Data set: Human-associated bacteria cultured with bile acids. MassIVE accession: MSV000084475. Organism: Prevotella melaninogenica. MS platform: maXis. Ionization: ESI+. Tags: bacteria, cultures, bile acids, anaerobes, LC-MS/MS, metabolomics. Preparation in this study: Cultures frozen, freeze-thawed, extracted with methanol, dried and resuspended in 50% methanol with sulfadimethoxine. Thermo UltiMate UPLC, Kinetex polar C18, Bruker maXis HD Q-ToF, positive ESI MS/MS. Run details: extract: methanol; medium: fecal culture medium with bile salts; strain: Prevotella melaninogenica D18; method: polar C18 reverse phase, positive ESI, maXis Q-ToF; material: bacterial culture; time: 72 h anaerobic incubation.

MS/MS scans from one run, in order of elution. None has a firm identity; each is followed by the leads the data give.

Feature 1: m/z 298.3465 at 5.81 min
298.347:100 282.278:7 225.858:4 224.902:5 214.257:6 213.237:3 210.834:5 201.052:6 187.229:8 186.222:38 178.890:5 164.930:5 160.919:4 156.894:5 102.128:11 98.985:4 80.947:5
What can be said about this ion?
Ion formula C20H44N+; adduct and structure open.

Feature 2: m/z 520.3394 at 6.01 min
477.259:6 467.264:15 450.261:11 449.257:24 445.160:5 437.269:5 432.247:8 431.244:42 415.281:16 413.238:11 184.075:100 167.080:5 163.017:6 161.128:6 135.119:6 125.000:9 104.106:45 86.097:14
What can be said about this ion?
C26H51NO7P+; most likely C26H50NO7P as [M+H]+. No structure assigned.
Peak assignments: 431.244 C21H38NO6P+•; 415.281 C19H44O7P+; 184.075 C12H10NO+; 125.000 C2H6O4P+; 104.106 C5H14NO+; 86.097 C5H12N+

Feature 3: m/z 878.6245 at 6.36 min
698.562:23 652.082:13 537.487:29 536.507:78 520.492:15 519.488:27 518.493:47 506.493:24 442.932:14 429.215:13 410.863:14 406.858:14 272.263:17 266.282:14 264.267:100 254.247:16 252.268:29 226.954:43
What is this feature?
Tentative composition C46H88NO14+. A better scan would help confirm this.

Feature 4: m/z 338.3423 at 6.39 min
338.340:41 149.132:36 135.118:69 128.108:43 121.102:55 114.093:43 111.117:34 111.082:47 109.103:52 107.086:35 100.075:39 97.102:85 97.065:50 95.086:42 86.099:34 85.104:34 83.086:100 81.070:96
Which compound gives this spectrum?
C22H44NO+; most likely C22H43NO as [M+H]+. No structure assigned. Class: Fatty Acyls.
Peak assignments: 338.340 C22H44NO+ (precursor); 149.132 C11H17+; 121.102 C9H13+; 111.117 C8H15+; 107.086 C8H11+; 100.075 C5H10NO+; 97.102 C7H13+; 97.065 C6H9O+; 95.086 C7H11+; 83.086 C6H11+; 81.070 C6H9+

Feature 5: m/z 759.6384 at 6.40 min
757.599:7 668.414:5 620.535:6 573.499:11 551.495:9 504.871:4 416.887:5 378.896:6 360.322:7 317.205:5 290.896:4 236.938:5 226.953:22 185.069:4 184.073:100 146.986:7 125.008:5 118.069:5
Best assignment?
C43H88N2O6P+; most likely C43H87N2O6P as [M+H]+. No structure assigned. Class: Sphingolipids.
Peak assignments: 620.535 C35H75NO5P+; 573.499 C34H70O4P+; 185.069 C4H14N2O4P+; 184.073 C5H15NO4P+

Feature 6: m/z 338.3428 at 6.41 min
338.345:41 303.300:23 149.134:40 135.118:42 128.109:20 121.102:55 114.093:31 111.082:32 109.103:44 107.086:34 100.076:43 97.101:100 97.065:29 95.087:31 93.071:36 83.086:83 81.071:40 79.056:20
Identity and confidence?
Ion formula C22H44NO+; adduct and structure open. A better scan would help confirm this.

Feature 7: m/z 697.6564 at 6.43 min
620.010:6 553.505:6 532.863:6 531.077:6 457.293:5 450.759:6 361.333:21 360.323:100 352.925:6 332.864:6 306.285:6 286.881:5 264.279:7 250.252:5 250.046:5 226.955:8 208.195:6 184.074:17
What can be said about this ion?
Tentative composition C44H86N2NaO2+. A better scan would help confirm this.
Peak assignments: 553.505 C35H66N2NaO+; 360.323 C22H43NNaO+

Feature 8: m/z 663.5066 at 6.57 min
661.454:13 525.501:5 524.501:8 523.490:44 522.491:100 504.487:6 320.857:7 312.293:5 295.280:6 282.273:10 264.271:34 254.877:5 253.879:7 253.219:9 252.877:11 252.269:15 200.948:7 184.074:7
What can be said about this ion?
Tentative composition C35H72N2O7P+.
Peak assignments: 525.501 C32H65N2O3+; 524.501 C33H66NO3+; 522.491 C33H64NO3+; 252.269 C17H34N+; 184.074 C5H15NO4P+

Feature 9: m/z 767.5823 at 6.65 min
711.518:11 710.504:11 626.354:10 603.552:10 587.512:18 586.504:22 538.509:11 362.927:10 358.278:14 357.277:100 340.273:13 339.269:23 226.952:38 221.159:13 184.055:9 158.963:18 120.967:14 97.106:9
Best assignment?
Tentative composition C48H79O7+.

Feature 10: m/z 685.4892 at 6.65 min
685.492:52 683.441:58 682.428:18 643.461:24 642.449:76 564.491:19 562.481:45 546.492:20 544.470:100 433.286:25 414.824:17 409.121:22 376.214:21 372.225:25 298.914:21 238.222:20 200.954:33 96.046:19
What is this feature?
Precursor loses C2H8NO4P to 544.470. Formula: undetermined. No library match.

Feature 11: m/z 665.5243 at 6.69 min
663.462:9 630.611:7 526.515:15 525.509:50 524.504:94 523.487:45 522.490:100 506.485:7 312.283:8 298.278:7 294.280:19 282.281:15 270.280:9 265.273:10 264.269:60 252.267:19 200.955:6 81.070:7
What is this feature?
A weak lead: PE-Cer 33:0;O3, C35H73N2O7P, [M+H]+.
Peak assignments: 524.504 C33H66NO3+; 522.490 C33H64NO3+; 294.280 C19H36NO+; 270.280 C17H36NO+; 264.269 C18H34N+; 81.070 C6H9+

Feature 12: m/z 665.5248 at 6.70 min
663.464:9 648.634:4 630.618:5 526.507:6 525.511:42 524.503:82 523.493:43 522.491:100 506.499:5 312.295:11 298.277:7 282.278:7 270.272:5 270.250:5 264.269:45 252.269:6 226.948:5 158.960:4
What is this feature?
A weak lead: PE-Cer 33:0;O3, C35H73N2O7P, [M+H]+.
Peak assignments: 524.503 C33H66NO3+; 522.491 C33H64NO3+; 282.278 C18H36NO+; 264.269 C18H34N+; 252.269 C17H34N+

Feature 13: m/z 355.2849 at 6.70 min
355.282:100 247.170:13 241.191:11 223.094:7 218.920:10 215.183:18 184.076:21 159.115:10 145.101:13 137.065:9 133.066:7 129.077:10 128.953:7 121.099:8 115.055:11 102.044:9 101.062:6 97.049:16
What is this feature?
By mass alone: 145.101 C11H13+, 115.055 C9H7+. Formula: undetermined. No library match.

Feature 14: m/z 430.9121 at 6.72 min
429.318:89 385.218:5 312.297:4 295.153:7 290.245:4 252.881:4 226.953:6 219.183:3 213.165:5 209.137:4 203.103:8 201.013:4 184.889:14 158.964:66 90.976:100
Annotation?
Reads as inorganic or metal-containing ion.

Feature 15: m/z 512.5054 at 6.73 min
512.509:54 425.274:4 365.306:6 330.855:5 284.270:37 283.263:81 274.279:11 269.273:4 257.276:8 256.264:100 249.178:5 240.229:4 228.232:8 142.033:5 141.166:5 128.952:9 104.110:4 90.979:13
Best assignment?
Formula candidates: C32H66NO3+ 0.66. Top candidate: [M+H]+ of C32H65NO3. Under C32H66NO3+: peaks explained: 283.263 C18H35O2+, 256.264 C16H34NO+, 228.232 C14H30NO+. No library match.
